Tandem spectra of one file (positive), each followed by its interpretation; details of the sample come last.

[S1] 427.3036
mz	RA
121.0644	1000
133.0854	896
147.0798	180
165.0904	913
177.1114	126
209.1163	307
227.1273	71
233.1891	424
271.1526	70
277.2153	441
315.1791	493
[M+H]+ of C24H42O6; best candidate, uncertain: CC(C)(C)CC(C)(C)c1ccc(OCCOCCOCCOCCOCCO)cc1. Likely class: Benzene and substituted derivatives. It comes off at 916 s.
Chance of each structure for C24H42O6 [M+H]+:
  CC(C)(C)CC(C)(C)c1ccc(OCCOCCOCCOCCOCCO)cc1: 69%
  CCCCCC(C)(C)c1ccc(OCCOCCOCCOCCOCCO)cc1: 4%
  something else: 27%
Peaks:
  121.0644 C8H9O+
  147.0798 C10H11O+
  165.0904 C10H13O2+
  209.1163 C12H17O3+
  227.1273 C12H19O4+
  233.1891 C16H25O+
  271.1526 C14H23O5+
  277.2153 C18H29O2+
  315.1791 C16H27O6+

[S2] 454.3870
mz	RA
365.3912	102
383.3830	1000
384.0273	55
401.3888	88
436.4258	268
Ion formula C27H52NO4+; adduct and structure open. A better scan would help confirm this. Some main peaks are unassigned, so the spectrum may be mixed. It comes off at 917 s.

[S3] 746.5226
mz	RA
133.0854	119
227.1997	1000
[M+NH4]+ of C36H72O14; a weak lead is CCCCCCCCCCCC(=O)OCCOCCOCCOCCOCCOCCOCCOCCOCCOCCOCCOCCO or something close to it. Likely class: Fatty Acyls. It comes off at 918 s.
Chance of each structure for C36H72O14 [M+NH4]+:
  CCCCCCCCCCCC(=O)OCCOCCOCCOCCOCCOCCOCCOCCOCCOCCOCCOCCO: 51%
  something else: 49%
Peaks:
  133.0854 C6H13O3+
  227.1997 C14H27O2+

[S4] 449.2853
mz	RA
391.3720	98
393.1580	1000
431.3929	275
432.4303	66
Ion formula C24H42NaO6+; adduct and structure open. This ion alone may not settle the call. It comes off at 920 s.

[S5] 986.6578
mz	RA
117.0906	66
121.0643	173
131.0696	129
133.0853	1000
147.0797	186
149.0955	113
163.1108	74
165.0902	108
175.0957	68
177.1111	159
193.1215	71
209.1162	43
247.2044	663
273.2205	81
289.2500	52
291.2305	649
[M+NH4]+ of C49H92O18; best candidate, uncertain: CCCCCCCCCc1ccc(OCCOCCOCCOCCOCCOCCOCCOCCOCCOCCOCCOCCOCCOCCOCCOCCOCCO)cc1. It comes off at 920 s.
Chance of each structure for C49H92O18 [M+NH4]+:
  CCCCCCCCCc1ccc(OCCOCCOCCOCCOCCOCCOCCOCCOCCOCCOCCOCCOCCOCCOCCOCCOCCO)cc1: 60%
  something else: 40%
Peaks:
  117.0906 C6H13O2+
  121.0643 C8H9O+
  131.0696 C6H11O3+
  133.0853 C6H13O3+
  147.0797 C10H11O+
  149.0955 C10H13O+
  163.1108 C11H15O+
  165.0902 C10H13O2+
  175.0957 C8H15O4+
  177.1111 C8H17O4+
  193.1215 C12H17O2+
  209.1162 C12H17O3+
  247.2044 C17H27O+
  273.2205 C19H29O+
  291.2305 C19H31O2+

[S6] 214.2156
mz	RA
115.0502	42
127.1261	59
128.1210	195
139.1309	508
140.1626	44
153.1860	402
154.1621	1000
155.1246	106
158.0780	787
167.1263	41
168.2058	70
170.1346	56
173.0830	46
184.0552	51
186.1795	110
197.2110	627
Ion formula probably C13H28NO+. A better scan would help confirm this. Some main peaks are unassigned, so the spectrum may be mixed. It comes off at 924 s.

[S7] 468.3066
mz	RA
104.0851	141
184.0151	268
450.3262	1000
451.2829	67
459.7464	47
Ion formula C22H47NO7P+; adduct and structure open. A better scan would help confirm this. Some main peaks are unassigned, so the spectrum may be mixed. It comes off at 928 s.

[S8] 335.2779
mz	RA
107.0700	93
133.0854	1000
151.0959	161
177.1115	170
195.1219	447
[M+H]+ of C18H38O5; a weak lead is 2-[2-[2-(2-decoxyethoxy)ethoxy]ethoxy]ethanol, CCCCCCCCCCOCCOCCOCCOCCO or something close to it. Likely class: Organooxygen compounds. It comes off at 929 s.
Chance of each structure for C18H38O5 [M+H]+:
  2-[2-[2-(2-decoxyethoxy)ethoxy]ethoxy]ethanol, CCCCCCCCCCOCCOCCOCCOCCO: 63%
  2-[2-[2-[2-(8-methylnonoxy)ethoxy]ethoxy]ethoxy]ethanol, CC(C)CCCCCCCOCCOCCOCCOCCO: 5%
  something else: 32%
Peaks:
  107.0700 C4H11O3+
  151.0959 C6H15O4+
  195.1219 C8H19O5+

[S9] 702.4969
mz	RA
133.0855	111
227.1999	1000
[M+NH4]+ of C34H68O13; probably CCCCCCCCCCCC(=O)OCCOCCOCCOCCOCCOCCOCCOCCOCCOCCOCCO or a near isomer. Likely class: Fatty Acyls. It comes off at 930 s.
Chance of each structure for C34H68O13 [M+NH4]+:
  CCCCCCCCCCCC(=O)OCCOCCOCCOCCOCCOCCOCCOCCOCCOCCOCCO: 75%
  something else: 25%
Peaks:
  133.0855 C6H13O3+
  227.1999 C14H27O2+

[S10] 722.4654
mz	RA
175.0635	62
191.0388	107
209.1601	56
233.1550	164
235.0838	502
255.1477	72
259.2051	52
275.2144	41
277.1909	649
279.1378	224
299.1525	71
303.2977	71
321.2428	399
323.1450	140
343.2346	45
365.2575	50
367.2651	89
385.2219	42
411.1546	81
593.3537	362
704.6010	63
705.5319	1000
Ion formula C36H68NO13+; adduct and structure open. A better scan would help confirm this. It comes off at 933 s.

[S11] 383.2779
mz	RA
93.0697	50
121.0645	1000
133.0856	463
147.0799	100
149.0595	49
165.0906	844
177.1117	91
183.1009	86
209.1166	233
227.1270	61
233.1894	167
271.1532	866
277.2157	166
[M+H]+ of C22H38O5, probably Triton X-45(n=4), CC(C)(C)CC(C)(C)c1ccc(OCCOCCOCCOCCO)cc1. Likely class: Benzene and substituted derivatives. It comes off at 933 s.
Chance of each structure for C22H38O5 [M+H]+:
  Triton X-45(n=4), CC(C)(C)CC(C)(C)c1ccc(OCCOCCOCCOCCO)cc1: 75%
  something else: 25%
Peaks:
  93.0697 C7H9+
  121.0645 C8H9O+
  147.0799 C10H11O+
  149.0595 C9H9O2+
  165.0906 C10H13O2+
  183.1009 C10H15O3+
  209.1166 C12H17O3+
  227.1270 C12H19O4+
  233.1894 C16H25O+ from *CCOc1ccc(C(C)(C)CC(C)(C)C)cc1
  271.1532 C14H23O5+ from *c1ccc(OCCOCCOCCOCCO)cc1
  277.2157 C18H29O2+ from *CCOCCOc1ccc(C(C)(C)CC(C)(C)C)cc1

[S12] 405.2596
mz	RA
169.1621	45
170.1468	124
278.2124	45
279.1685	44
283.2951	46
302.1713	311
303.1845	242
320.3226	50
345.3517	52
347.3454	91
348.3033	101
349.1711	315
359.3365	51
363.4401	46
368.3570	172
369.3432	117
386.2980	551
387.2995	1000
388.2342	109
Ion formula C22H38NaO5+; adduct and structure open. This ion alone may not settle the call. It comes off at 934 s.

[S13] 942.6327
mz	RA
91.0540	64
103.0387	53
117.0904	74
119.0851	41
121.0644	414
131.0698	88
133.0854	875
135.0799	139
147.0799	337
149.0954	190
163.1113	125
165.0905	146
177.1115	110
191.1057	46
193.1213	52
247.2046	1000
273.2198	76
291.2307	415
[M+NH4]+ of C47H88O17; a weak lead is CCCCCCCCCc1ccc(OCCOCCOCCOCCOCCOCCOCCOCCOCCOCCOCCOCCOCCOCCOCCOCCO)cc1 or something close to it. It comes off at 934 s.
Chance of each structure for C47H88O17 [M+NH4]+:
  CCCCCCCCCc1ccc(OCCOCCOCCOCCOCCOCCOCCOCCOCCOCCOCCOCCOCCOCCOCCOCCO)cc1: 19%
  CCCCCC(C)(CC)c1ccc(OCCOCCOCCOCCOCCOCCOCCOCCOCCOCCOCCOCCOCCOCCOCCOCCO)cc1: 5%
  CCCCCCC(C)(C)c1ccc(OCCOCCOCCOCCOCCOCCOCCOCCOCCOCCOCCOCCOCCOCCOCCOCCO)cc1: 4%
  CCCC(C)(CC(C)C)c1ccc(OCCOCCOCCOCCOCCOCCOCCOCCOCCOCCOCCOCCOCCOCCOCCOCCO)cc1: 3%
  something else: 69%
Peaks:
  91.0540 C7H7+
  103.0387 C4H7O3+
  117.0904 C6H13O2+
  119.0851 C9H11+
  121.0644 C8H9O+
  131.0698 C6H11O3+
  133.0854 C6H13O3+
  135.0799 C9H11O+
  147.0799 C10H11O+
  149.0954 C10H13O+
  163.1113 C11H15O+
  165.0905 C10H13O2+
  177.1115 C8H17O4+
  191.1057 C12H15O2+
  193.1213 C12H17O2+
  247.2046 C17H27O+
  273.2198 C19H29O+
  291.2307 C19H31O2+

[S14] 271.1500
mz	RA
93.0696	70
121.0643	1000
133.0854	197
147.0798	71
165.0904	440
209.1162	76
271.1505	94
Small ions: 93.0696 C7H9+. Candidate ion formulas, none certain: C12H24NaO5+, score 0.18. It comes off at 938 s.

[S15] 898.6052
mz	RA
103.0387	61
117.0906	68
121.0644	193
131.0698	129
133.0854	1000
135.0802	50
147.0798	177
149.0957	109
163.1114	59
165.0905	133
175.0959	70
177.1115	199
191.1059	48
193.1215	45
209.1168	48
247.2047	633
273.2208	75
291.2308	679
[M+NH4]+ of C45H84O16; a weak lead is CCCCCCCCCc1ccc(OCCOCCOCCOCCOCCOCCOCCOCCOCCOCCOCCOCCOCCOCCOCCO)cc1 or something close to it. It comes off at 939 s.
Chance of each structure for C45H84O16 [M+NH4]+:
  CCCCCCCCCc1ccc(OCCOCCOCCOCCOCCOCCOCCOCCOCCOCCOCCOCCOCCOCCOCCO)cc1: 25%
  CCCCCC(C)(CC)c1ccc(OCCOCCOCCOCCOCCOCCOCCOCCOCCOCCOCCOCCOCCOCCOCCO)cc1: 4%
  something else: 71%
Peaks:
  103.0387 C4H7O3+
  117.0906 C6H13O2+
  121.0644 C8H9O+
  131.0698 C6H11O3+
  133.0854 C6H13O3+
  135.0802 C9H11O+
  147.0798 C10H11O+
  149.0957 C10H13O+
  163.1114 C11H15O+
  165.0905 C10H13O2+
  175.0959 C8H15O4+
  177.1115 C8H17O4+
  191.1059 C12H15O2+
  193.1215 C12H17O2+
  209.1168 C12H17O3+
  247.2047 C17H27O+
  273.2208 C19H29O+
  291.2308 C19H31O2+

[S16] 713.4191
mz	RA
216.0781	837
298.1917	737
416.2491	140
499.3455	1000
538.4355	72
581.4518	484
Candidate ion formulas, none certain: C36H61N2O12+, score 0.10. It comes off at 940 s.

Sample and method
Organism or sample type: Homo sapiens
Instrument: LTQ Orbitrap Velos
Treatment: icMERS-CoV infection
Material: primary human airway epithelial cells
Method: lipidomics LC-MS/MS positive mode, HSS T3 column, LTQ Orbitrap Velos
Time: 24 h
Study: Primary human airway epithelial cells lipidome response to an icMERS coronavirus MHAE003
